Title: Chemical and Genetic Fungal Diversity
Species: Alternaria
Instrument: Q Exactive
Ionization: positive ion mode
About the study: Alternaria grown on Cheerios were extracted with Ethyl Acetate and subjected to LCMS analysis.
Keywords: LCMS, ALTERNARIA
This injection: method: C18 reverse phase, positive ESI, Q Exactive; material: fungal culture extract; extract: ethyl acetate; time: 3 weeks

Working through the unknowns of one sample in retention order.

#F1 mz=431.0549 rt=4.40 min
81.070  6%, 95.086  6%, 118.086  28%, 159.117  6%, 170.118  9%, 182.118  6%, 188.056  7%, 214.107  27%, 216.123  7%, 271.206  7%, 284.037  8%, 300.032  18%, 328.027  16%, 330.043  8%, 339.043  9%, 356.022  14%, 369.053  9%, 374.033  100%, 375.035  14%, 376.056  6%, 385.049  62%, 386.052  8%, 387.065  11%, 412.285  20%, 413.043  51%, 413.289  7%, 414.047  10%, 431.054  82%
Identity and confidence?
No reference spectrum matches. Candidate ion formulas, none certain: C13H16N2NaO13+ (77% of fragment height). Neutral losses: CO2 to 387.065, CH2O2 to 385.049, C2H5NO2 to 356.022. By mass alone: 170.118 C9H16NO2+, 159.117 C12H15+, 118.086 C5H12NO2+, 95.086 C7H11+, 81.070 C6H9+.

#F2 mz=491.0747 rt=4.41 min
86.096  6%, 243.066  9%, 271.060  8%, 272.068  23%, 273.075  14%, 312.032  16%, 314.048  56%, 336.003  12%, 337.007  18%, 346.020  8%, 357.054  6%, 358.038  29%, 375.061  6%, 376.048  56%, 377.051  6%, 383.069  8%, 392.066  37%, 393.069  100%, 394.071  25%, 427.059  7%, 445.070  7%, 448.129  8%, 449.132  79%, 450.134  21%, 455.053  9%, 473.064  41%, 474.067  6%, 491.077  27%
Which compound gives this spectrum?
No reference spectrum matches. No formula scored well. Neutral losses: H2O to 473.064. By mass alone: 86.096 C5H12N+.

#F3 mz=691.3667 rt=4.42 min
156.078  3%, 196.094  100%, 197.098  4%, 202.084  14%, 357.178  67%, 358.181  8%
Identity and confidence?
Ion formula probably C36H52N4NaO8+. Likely class: Carboxylic acids and derivatives. Confidence 0.67.
Peaks:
- 196.094: C8H15NNaO3+
- 202.084: C10H13NNaO2+
- 357.178: C18H26N2NaO4+

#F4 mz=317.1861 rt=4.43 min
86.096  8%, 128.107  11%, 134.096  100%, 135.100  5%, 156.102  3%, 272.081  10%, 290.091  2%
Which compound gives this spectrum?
Ion formula probably C18H25N2O3+. Confidence 0.89.
Peaks:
- 86.096: C5H12N+
- 128.107: C7H14NO+
- 134.096: C9H12N+
Possible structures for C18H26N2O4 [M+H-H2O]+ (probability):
- 0.34 Simplicilliumtide H, CCC(C)C(NC(C)=O)C(=O)N(C)C(Cc1ccccc1)C(=O)O
- 0.06 CC(=O)NC(CC(C)C)C(=O)N(C)C(Cc1ccccc1)C(=O)O (in silico)
- 0.60 other

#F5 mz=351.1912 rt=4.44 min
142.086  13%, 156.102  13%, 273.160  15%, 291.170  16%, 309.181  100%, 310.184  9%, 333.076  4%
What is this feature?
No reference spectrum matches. Candidate ion formulas, none certain: C18H27N2O5+ (77% of fragment height). Top candidate: [M+H]+ of C18H26N2O5. Under C18H27N2O5+: main product ions: 309.181 C16H25N2O4+, 291.170 C16H23N2O3+, 273.160 C16H21N2O2+, 156.102 C8H14NO2+, 142.086 C7H12NO2+. Neutral losses: C2H2O to 309.181, C2H4O2 to 291.170.

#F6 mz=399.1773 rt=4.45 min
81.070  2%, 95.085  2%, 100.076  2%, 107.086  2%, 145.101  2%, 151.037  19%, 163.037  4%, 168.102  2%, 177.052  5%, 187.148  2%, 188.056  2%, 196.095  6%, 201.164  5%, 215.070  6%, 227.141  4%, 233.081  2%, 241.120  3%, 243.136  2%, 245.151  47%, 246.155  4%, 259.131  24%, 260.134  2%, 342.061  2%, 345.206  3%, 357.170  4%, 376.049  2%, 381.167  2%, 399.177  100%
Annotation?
Ion formula probably C21H28NaO6+. May be an in-source fragment. Confidence 0.65.
Peaks:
- 81.070: C6H9+
- 107.086: C8H11+
- 145.101: C11H13+
- 151.037: C6H8NaO3+
- 163.037: C7H8NaO3+
- 177.052: C8H10NaO3+
- 201.164: C15H21+
- 215.070: C13H11O3+
- 227.141: C14H20NaO+
- 233.081: C13H13O4+
- 241.120: C14H18NaO2+
- 243.136: C14H20NaO2+
- 245.151: C14H22NaO2+
- 259.131: C14H20NaO3+
- 357.170: C21H25O5+
- 381.167: C21H26NaO5+
- 399.177: C21H28NaO6+ (precursor)

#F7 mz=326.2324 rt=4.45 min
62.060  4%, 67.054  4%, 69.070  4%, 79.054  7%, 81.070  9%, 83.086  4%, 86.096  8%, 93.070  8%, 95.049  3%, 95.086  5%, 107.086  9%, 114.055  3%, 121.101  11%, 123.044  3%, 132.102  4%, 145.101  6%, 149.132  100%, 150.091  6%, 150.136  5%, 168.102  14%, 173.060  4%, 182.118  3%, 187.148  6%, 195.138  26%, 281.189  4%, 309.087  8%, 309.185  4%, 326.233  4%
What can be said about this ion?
Ion C18H32NO4+, likely [M+H]+ of C18H31NO4; structure open. Confidence 0.84.
Peaks:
- 62.060: C2H8NO+
- 79.054: C6H7+
- 81.070: C6H9+
- 83.086: C6H11+
- 86.096: C5H12N+
- 93.070: C7H9+
- 95.086: C7H11+
- 107.086: C8H11+
- 121.101: C9H13+
- 132.102: C6H14NO2+
- 145.101: C11H13+
- 149.132: C11H17+
- 150.091: C9H12NO+
- 168.102: C9H14NO2+
- 173.060: C11H9O2+
- 195.138: C12H19O2+
- 326.233: C18H32NO4+ (precursor)
Possible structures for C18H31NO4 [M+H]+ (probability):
- 0.18 N-<9,10-dihydrojasmonoyl>-(S)-isoleucine, CCCCCC1C(=O)CCC1CC(=O)NC(C(=O)O)C(C)CC
- 0.82 other

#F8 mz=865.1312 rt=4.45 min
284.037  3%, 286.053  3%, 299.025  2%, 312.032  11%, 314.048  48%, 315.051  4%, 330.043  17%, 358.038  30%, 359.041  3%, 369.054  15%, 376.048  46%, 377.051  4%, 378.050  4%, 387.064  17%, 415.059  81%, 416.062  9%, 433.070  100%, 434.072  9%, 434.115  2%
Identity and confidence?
Ion formula probably C38H33N4O16S2+. Confidence 0.83.

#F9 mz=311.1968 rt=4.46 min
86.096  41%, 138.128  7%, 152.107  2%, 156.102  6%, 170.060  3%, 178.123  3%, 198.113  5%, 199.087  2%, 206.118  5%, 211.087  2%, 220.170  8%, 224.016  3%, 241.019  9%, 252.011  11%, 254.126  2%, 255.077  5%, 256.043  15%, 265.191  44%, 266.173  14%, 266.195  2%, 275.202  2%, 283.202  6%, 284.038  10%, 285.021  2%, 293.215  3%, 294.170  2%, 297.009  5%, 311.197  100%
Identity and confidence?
Ion C16H27N2O4+, likely [M+H]+ of C16H26N2O4; structure open. Confidence 0.80.
Peaks:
- 86.096: C5H12N+
- 138.128: C9H16N+
- 152.107: C9H14NO+
- 156.102: C8H14NO2+
- 170.060: C11H8NO+
- 178.123: C11H16NO+
- 198.113: C10H16NO3+
- 206.118: C12H16NO2+
- 220.170: C14H22NO+
- 265.191: C15H25N2O2+
- 283.202: C15H27N2O3+
- 294.170: C16H24NO4+
- 311.197: C16H27N2O4+ (precursor)

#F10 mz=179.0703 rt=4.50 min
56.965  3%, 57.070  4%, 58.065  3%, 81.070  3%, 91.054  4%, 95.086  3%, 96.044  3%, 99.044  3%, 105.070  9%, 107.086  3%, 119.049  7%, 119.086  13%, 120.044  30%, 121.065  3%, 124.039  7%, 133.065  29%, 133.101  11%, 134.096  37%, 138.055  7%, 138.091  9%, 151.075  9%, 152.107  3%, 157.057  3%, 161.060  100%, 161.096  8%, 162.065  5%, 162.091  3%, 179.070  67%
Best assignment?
Ion C10H11O3+, likely [M+H]+ of C10H10O3; structure open. Confidence 0.83.
Peaks:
- 105.070: C8H9+
- 119.049: C8H7O+
- 133.065: C9H9O+
- 151.075: C9H11O2+
- 161.060: C10H9O2+
- 179.070: C10H11O3+ (precursor)

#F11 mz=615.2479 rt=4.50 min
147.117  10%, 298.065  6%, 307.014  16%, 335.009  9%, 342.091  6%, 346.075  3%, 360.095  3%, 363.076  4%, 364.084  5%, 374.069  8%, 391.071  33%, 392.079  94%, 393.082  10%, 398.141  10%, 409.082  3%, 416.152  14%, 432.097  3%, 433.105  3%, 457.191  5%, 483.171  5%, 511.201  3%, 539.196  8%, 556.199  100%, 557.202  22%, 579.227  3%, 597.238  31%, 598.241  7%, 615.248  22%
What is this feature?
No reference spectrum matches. Candidate ion formulas, none certain: C30H39N4O8S+ (91% of fragment height); C38H35N2O6+ (86% of fragment height). Neutral losses: H2O to 597.238. By mass alone: 147.117 C11H15+.

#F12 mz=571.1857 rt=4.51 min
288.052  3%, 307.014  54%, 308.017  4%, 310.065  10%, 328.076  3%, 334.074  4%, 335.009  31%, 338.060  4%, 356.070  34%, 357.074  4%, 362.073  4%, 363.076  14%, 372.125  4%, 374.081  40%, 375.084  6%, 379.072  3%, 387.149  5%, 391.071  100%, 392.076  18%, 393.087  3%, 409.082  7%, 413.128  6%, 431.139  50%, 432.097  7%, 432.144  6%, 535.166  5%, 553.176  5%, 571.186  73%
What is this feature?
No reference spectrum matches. Candidate ion formulas, none certain: C27H31N4O8S+ (97% of fragment height).

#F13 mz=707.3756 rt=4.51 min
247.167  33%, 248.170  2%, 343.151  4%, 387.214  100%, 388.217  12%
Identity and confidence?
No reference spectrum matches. Candidate ion formulas, none certain: C39H56NaO10+ (94% of fragment height).

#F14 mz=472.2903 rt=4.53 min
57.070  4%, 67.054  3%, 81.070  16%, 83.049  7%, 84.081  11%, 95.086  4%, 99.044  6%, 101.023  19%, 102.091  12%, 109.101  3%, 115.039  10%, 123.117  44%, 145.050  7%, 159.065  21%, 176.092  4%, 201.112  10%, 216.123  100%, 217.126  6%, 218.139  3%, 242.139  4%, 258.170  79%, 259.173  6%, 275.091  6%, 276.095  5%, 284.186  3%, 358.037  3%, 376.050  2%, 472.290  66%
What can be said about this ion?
Ion formula probably C24H42NO8+. A better scan would help confirm this. Confidence 0.78.
Peaks:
- 57.070: C4H9+
- 81.070: C6H9+
- 83.049: C5H7O+
- 84.081: C5H10N+
- 95.086: C7H11+
- 99.044: C5H7O2+
- 101.023: C4H5O3+
- 102.091: C5H12NO+
- 115.039: C5H7O3+
- 123.117: C9H15+
- 145.050: C6H9O4+
- 159.065: C7H11O4+
- 201.112: C10H17O4+
- 216.123: C10H18NO4+
- 242.139: C12H20NO4+
- 258.170: C13H24NO4+
- 472.290: C24H42NO8+ (precursor)

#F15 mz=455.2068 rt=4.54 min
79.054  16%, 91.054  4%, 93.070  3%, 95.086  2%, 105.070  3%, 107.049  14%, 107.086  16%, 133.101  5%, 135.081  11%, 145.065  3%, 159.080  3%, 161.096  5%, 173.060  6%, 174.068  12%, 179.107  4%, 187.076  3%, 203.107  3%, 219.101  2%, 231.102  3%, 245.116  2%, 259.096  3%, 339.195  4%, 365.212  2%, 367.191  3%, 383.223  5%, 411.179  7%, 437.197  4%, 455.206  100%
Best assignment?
Ion formula probably C26H31O7+. Confidence 0.51.
Peaks:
- 79.054: C6H7+
- 91.054: C7H7+
- 93.070: C7H9+
- 95.086: C7H11+
- 105.070: C8H9+
- 107.049: C7H7O+
- 107.086: C8H11+
- 133.101: C10H13+
- 135.081: C9H11O+
- 145.065: C10H9O+
- 159.080: C11H11O+
- 161.096: C11H13O+
- 173.060: C11H9O2+
- 174.068: C11H10O2+•
- 179.107: C11H15O2+
- 187.076: C12H11O2+
- 203.107: C13H15O2+
- 219.101: C13H15O3+
- 231.102: C14H15O3+
- 245.116: C15H17O3+
- 259.096: C15H15O4+
- 339.195: C22H27O3+
- 365.212: C24H29O3+
- 367.191: C23H27O4+
- 383.223: C24H31O4+
- 437.197: C26H29O6+
- 455.206: C26H31O7+ (precursor)
Possible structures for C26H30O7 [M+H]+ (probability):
- 0.14 Bulgarialactone D, CCC(C)C=CC=CC=CC(=O)C=C(O)C1=C2CC3=C(COC(CO)C3)C(=O)C2(C)OC1=O
- 0.04 CC(O)CC1=CC2=CC(=O)C3(C)OC(=O)C(C(=O)C=CC=CC=CC(C)C(C)O)C3C2=CO1 (in silico)
- 0.82 other

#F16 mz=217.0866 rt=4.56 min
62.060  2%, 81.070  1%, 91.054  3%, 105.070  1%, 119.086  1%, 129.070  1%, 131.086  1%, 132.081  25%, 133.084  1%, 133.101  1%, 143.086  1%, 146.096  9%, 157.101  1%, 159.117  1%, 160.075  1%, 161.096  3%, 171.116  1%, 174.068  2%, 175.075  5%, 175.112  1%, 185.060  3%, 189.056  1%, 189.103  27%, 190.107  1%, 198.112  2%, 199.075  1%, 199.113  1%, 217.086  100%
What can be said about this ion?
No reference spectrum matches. No formula scored well. Neutral losses: C2H2O to 175.075. By mass alone: 91.054 C7H7+, 62.060 C2H8NO+.

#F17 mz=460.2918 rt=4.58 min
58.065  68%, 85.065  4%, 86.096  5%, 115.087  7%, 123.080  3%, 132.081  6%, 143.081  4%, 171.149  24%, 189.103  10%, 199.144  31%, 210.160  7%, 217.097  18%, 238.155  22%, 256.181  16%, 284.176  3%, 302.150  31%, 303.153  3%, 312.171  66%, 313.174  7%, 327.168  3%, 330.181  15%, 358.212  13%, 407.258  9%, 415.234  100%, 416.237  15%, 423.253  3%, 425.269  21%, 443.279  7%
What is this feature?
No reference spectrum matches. Candidate ion formulas, none certain: C24H38N5O4+ (84% of fragment height). Neutral losses: C2H7N to 415.234. By mass alone: 171.149 C9H19N2O+, 132.081 C9H10N+, 115.087 C5H11N2O+, 58.065 C3H8N+.

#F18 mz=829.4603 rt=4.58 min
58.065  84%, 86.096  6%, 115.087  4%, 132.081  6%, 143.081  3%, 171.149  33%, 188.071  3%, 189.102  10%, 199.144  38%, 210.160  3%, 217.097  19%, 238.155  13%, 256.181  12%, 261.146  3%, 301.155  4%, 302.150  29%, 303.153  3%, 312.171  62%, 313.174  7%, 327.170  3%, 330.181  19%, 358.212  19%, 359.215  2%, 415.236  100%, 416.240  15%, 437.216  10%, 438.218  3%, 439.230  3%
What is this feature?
Ion formula probably C44H61N8O8+. Confidence 0.81.
Peaks:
- 58.065: C3H8N+
- 86.096: C5H12N+
- 115.087: C5H11N2O+
- 132.081: C9H10N+
- 171.149: C9H19N2O+
- 189.102: C11H13N2O+
- 199.144: C10H19N2O2+
- 217.097: C12H13N2O2+
- 238.155: C12H20N3O2+
- 256.181: C16H22N3+
- 301.155: C17H21N2O3+
- 302.150: C16H20N3O3+
- 312.171: C18H22N3O2+
- 330.181: C18H24N3O3+
- 358.212: C20H28N3O3+
- 415.236: C23H27N8+
- 437.216: C23H33O8+

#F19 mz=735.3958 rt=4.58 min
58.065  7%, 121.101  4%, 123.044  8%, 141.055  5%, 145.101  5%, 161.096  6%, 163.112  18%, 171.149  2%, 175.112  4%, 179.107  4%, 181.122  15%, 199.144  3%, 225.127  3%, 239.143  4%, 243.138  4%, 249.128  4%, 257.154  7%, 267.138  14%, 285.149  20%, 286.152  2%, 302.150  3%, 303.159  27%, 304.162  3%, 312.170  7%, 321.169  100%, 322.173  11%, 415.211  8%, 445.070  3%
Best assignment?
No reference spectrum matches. Candidate ion formulas, none certain: C40H55N4O9+ (100% of fragment height). By mass alone: 163.112 C11H15O+, 145.101 C11H13+, 123.044 C7H7O2+, 58.065 C3H8N+.
